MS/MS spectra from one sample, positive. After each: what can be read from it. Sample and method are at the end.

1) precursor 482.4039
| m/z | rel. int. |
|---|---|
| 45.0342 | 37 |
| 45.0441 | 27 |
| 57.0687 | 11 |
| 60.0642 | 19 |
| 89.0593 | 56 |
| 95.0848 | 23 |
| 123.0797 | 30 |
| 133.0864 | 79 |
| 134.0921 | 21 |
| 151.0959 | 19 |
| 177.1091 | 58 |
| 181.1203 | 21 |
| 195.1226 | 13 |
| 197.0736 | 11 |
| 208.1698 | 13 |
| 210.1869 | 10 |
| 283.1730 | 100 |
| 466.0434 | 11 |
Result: Likely formula C25H52O7 ([M+NH4]+, ion C25H56NO7+). Confidence 0.79.
Possible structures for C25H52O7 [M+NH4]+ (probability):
CCCCCCCCCCCCCOCCOCCOCCOCCOCCOCCO 0.12
CCCCCCCCCCCC(C)OCCOCCOCCOCCOCCOCCO (in silico) 0.07
not listed 0.81

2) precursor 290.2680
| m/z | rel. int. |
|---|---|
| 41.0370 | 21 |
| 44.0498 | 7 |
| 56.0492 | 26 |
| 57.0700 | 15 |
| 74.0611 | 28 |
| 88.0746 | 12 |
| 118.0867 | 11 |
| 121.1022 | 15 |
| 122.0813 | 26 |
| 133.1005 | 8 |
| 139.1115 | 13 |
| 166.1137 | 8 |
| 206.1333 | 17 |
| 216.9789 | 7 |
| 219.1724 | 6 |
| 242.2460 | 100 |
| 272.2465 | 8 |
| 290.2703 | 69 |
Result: Ion formula probably C16H36NO3+. This scan alone may not settle the call.

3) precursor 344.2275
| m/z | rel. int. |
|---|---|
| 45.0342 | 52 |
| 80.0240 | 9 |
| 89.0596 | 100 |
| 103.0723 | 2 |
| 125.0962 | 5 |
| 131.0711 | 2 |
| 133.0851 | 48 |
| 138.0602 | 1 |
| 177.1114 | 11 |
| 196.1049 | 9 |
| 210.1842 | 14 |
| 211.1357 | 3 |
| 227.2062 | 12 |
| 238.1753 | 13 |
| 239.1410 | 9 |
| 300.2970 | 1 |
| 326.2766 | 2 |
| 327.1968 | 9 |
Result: Likely heptaethylene glycol, OCCOCCOCCOCCOCCOCCOCCO (C14H30O8, [M+NH4]+). Confidence 0.87.
Possible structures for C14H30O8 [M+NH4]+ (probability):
heptaethylene glycol, OCCOCCOCCOCCOCCOCCOCCO 0.87
not listed 0.13

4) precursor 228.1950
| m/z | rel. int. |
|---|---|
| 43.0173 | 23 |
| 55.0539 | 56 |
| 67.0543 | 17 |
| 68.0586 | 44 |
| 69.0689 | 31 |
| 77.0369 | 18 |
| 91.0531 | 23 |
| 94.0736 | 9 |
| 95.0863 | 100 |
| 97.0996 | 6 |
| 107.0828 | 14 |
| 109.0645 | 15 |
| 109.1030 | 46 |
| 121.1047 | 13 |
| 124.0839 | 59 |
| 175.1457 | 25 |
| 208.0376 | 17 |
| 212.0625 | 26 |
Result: Ion formula probably C13H26NO2+.

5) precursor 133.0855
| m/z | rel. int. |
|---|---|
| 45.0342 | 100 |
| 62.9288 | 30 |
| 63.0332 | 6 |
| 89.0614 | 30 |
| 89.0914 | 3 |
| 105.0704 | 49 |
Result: Ion formula probably C6H13O3+. This spectrum alone may not be enough to confirm it. Much of the strong signal is not assigned to this ion.

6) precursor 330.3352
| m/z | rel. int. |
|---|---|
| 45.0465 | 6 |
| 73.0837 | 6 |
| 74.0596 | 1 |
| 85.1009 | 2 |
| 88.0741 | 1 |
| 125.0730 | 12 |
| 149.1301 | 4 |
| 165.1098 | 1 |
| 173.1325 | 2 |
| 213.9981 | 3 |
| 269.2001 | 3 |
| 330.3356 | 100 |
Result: Fragments with one fitting formula: 85.1009 C6H13+, 74.0596 C3H8NO+. No formula scored well. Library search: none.

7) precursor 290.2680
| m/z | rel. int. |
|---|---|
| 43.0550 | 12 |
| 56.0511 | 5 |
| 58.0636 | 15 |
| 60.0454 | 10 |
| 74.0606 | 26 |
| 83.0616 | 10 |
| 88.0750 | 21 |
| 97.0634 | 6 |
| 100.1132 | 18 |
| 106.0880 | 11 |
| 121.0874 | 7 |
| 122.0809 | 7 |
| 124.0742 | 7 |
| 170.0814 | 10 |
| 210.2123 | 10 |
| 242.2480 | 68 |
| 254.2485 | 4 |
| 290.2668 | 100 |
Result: Likely formula C16H35NO3 ([M+H]+, ion C16H36NO3+). Confidence 0.76.

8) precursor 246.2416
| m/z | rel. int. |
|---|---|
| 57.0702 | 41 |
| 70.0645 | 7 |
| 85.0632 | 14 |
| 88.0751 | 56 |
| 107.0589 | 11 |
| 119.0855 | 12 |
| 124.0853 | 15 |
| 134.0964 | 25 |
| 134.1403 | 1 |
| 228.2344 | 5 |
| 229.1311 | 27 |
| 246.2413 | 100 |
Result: Ion formula C14H32NO2+; adduct and structure open.

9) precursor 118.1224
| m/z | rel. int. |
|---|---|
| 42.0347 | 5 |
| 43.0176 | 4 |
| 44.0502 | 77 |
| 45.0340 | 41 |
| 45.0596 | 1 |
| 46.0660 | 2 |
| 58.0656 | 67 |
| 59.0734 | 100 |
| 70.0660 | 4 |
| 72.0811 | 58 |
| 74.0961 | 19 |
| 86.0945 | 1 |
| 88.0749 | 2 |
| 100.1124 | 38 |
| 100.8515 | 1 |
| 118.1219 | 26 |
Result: Precursor loses H2O to 100.1124, C2H6O to 72.0811. Likely N,N-Diethylethanolamine, CCN(CC)CCO (C6H15NO, [M+H]+). Confidence 0.80.
Possible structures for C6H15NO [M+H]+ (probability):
N,N-Diethylethanolamine, CCN(CC)CCO 0.80
not listed 0.20

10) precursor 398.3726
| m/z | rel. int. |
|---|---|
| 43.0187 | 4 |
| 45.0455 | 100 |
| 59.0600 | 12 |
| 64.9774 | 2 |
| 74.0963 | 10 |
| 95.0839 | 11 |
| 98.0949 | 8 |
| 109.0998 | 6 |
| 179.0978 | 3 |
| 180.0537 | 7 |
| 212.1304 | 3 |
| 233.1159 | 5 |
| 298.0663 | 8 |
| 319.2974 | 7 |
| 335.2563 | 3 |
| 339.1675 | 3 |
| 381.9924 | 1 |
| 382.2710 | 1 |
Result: Fragments with one fitting formula: 74.0963 C4H12N+, 59.0600 C2H7N2+. Formula candidates: C23H48N3O2+ 0.23. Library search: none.

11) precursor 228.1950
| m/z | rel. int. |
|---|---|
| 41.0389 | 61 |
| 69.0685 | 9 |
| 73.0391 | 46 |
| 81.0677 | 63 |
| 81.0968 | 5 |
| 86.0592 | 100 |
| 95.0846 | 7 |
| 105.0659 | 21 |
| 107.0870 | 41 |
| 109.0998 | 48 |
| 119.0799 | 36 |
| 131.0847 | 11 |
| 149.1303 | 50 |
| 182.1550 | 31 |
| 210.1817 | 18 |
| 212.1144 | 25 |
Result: Ion formula C13H26NO2+; adduct and structure open.

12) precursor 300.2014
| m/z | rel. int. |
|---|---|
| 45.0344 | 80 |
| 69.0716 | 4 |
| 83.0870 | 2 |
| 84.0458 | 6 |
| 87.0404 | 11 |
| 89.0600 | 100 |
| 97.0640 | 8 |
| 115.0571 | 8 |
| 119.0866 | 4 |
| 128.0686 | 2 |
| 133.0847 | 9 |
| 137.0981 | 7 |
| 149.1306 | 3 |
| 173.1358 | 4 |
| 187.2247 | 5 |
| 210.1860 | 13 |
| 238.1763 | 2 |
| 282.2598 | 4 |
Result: Likely Hexaethylene glycol, OCCOCCOCCOCCOCCOCCO (C12H26O7, [M+NH4]+). Confidence 0.87.
Possible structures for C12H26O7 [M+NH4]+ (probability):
Hexaethylene glycol, OCCOCCOCCOCCOCCOCCO 0.87
not listed 0.13

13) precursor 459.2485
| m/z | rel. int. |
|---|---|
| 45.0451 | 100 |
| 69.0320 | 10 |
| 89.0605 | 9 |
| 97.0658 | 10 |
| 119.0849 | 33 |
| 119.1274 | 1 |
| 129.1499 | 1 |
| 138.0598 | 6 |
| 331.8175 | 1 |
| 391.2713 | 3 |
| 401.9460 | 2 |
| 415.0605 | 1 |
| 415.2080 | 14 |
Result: Fragments with one fitting formula: 119.0849 C9H11+, 89.0605 C4H9O2+. No formula scored well. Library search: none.

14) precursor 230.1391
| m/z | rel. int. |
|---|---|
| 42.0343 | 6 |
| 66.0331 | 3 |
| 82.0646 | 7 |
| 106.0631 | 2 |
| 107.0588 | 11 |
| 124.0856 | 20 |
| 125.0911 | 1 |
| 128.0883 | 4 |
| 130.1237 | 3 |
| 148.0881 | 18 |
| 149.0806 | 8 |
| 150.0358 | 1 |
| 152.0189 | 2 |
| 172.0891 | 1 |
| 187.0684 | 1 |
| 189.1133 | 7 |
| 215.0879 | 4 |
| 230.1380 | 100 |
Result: Fragments with one fitting formula: 82.0646 C5H8N+, 66.0331 C4H4N+, 42.0343 C2H4N+. No formula scored well. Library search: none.

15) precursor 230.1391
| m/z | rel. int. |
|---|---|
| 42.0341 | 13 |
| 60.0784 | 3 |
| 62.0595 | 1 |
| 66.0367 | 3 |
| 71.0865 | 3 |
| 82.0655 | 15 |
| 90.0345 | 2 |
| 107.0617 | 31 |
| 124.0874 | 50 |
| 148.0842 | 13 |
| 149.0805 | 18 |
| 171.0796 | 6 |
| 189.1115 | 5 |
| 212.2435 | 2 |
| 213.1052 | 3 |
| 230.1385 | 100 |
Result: Ion formula probably C12H16N5+. This spectrum alone may not be enough to confirm it. Confidence 0.79.

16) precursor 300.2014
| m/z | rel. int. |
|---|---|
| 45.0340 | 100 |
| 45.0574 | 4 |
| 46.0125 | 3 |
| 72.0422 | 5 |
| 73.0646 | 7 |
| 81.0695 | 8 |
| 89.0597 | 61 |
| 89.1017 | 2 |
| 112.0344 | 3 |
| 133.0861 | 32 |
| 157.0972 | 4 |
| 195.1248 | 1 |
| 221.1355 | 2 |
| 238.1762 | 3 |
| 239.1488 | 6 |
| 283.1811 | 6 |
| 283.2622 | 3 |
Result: Likely Hexaethylene glycol, OCCOCCOCCOCCOCCOCCO (C12H26O7, [M+NH4]+). Confidence 0.89.
Possible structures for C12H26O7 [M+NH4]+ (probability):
Hexaethylene glycol, OCCOCCOCCOCCOCCOCCO 0.89
not listed 0.11

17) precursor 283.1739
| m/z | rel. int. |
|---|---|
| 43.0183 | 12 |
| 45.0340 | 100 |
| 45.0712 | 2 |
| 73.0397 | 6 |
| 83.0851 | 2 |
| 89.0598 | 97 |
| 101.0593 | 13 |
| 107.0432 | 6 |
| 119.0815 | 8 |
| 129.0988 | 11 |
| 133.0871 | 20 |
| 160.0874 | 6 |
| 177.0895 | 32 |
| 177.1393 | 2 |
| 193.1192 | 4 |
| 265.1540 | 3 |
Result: Tentatively Hexaethylene glycol, OCCOCCOCCOCCOCCOCCO (C12H26O7, [M+H]+). Another ion of the same compound would help confirm this. Confidence 0.53.

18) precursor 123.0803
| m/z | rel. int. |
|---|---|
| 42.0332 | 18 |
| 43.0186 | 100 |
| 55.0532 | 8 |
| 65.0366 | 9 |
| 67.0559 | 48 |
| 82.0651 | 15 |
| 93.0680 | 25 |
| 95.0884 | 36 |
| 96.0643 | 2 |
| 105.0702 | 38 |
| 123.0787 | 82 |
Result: Precursor loses H2O to 105.0702. Fragments with one fitting formula: 105.0702 C8H9+, 82.0651 C5H8N+, 55.0532 C4H7+, 43.0186 C2H3O+. No formula scored well. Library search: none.

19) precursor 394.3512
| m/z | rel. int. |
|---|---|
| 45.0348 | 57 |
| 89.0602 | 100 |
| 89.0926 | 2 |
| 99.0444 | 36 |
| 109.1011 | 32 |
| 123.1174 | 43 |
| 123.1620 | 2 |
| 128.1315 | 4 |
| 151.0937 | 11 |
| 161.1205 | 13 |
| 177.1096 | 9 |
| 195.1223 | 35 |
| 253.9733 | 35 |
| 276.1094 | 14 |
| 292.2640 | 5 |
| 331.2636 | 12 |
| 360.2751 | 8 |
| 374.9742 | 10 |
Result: Fragments with one fitting formula: 123.1174 C9H15+, 109.1011 C8H13+, 99.0444 C5H7O2+, 89.0602 C4H9O2+. Commonly read as 89.0602 (polyethylene glycol unit), though other structures fit. No formula scored well. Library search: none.

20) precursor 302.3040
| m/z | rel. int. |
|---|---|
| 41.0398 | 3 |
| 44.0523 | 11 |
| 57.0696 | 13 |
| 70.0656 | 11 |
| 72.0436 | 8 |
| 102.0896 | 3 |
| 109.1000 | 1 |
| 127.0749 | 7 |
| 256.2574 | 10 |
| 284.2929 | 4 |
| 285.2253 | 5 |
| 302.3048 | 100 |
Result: Precursor loses H2O to 284.2929. Ion formula probably C18H40NO2+.

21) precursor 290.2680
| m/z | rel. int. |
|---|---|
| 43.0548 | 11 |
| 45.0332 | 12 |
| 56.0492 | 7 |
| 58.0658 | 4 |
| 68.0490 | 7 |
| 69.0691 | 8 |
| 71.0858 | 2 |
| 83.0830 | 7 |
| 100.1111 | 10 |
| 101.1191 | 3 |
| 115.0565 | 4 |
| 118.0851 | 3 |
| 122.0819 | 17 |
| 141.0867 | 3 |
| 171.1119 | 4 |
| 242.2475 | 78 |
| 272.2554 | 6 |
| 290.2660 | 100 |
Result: Fragments with one fitting formula: 122.0819 C4H12NO3+, 100.1111 C6H14N+, 69.0691 C5H9+, 45.0332 C2H5O+, 43.0548 C3H7+. Formula candidates: C16H36NO3+ 0.88. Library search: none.

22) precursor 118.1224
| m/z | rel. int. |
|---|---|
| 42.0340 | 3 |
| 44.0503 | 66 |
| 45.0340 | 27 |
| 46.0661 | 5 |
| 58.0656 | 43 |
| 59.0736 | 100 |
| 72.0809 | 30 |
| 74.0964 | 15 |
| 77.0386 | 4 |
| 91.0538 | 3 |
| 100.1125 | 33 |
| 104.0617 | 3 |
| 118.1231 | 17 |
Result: Precursor loses H2O to 100.1125, C2H6O to 72.0809. Likely N,N-Diethylethanolamine, CCN(CC)CCO (C6H15NO, [M+H]+). Confidence 0.80.
Possible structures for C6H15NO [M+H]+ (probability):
N,N-Diethylethanolamine, CCN(CC)CCO 0.80
not listed 0.20

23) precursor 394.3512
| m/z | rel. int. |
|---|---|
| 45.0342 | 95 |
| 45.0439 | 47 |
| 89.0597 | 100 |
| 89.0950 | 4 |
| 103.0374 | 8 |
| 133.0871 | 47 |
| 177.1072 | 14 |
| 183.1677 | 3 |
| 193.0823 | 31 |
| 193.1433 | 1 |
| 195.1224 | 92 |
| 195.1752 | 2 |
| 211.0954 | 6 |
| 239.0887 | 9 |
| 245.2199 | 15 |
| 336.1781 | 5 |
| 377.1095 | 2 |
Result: Ion formula probably C21H48NO5+. This spectrum alone may not be enough to confirm it. Confidence 0.60.

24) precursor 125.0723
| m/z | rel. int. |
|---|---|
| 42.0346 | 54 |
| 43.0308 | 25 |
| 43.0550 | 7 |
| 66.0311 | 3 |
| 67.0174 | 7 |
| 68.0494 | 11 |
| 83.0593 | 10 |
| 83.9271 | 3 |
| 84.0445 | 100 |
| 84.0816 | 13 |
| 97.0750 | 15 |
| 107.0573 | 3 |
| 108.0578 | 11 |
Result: Fragments with one fitting formula: 84.0445 C4H6NO+, 68.0494 C4H6N+, 43.0550 C3H7+, 42.0346 C2H4N+. Commonly read as 84.0445 (glutamate or glutamine fragment), though other structures fit. No formula scored well. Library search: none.

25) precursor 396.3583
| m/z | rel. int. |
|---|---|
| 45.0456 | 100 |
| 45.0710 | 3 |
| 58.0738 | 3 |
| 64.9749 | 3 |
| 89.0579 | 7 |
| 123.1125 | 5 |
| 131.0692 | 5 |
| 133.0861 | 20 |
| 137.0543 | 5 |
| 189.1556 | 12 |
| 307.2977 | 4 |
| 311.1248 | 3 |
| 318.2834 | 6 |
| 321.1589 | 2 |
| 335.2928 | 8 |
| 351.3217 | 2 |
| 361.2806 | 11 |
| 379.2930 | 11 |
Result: Fragments with one fitting formula: 133.0861 C6H13O3+. Commonly read as 133.0861 (polyethylene glycol unit), though other structures fit. Formula candidates: C23H46N3O2+ 0.09. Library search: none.

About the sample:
Organism: Homo sapiens
Instrument: 6545 Q-TOF LC/MS
Data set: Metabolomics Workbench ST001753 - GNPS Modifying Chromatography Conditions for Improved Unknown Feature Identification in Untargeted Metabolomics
Tags: GNPS
